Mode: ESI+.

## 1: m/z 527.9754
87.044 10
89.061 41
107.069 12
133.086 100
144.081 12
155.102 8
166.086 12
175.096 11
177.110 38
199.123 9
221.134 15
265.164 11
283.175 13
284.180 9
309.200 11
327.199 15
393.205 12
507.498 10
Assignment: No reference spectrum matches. Formula: undetermined. Low-mass fragments fit 107.069 C4H11O3+, 89.061 C4H9O2+, 87.044 C4H7O2+. Possible markers: 89.061 (polyethylene glycol unit). Retention 231 s.

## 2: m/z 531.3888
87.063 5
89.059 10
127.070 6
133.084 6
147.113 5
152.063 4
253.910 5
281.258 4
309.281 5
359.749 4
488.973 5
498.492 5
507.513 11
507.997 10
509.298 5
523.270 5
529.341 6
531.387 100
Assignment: Tentative composition C27H56NaO8+. This ion alone may not settle the call. Retention 404 s.

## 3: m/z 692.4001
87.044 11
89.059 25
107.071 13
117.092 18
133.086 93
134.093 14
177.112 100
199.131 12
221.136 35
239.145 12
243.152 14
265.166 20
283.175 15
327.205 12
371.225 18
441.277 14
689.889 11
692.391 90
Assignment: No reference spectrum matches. Formula: undetermined. Low-mass fragments fit 89.059 C4H9O2+, 87.044 C4H7O2+. Possible markers: 89.059 (polyethylene glycol unit). Retention 224 s.

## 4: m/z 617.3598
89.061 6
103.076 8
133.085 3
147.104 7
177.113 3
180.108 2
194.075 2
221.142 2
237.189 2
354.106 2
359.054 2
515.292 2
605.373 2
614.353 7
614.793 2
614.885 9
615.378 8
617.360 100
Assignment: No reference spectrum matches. Formula: undetermined. Low-mass fragments fit 89.061 C4H9O2+. Possible markers: 89.061 (polyethylene glycol unit). Retention 263 s.

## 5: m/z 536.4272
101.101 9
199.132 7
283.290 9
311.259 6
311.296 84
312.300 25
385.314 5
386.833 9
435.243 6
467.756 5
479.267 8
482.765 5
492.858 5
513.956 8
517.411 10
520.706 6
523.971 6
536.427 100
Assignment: Ion C29H59O8+, likely [M+H]+ of C29H58O8; structure open. What was isolated is the M+1 isotope of that ion. Retention 474 s.

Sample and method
Organism or sample type: Homo sapiens
MS platform: maXis
Preparation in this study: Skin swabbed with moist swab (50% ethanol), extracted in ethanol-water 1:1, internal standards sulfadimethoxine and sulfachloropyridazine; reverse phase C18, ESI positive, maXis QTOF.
This injection: extract: ethanol-water 1:1; clinical group: healthy; method: C18 reverse phase, ESI positive, maXis; material: facial skin swab
Dataset: Shiseido skin samples
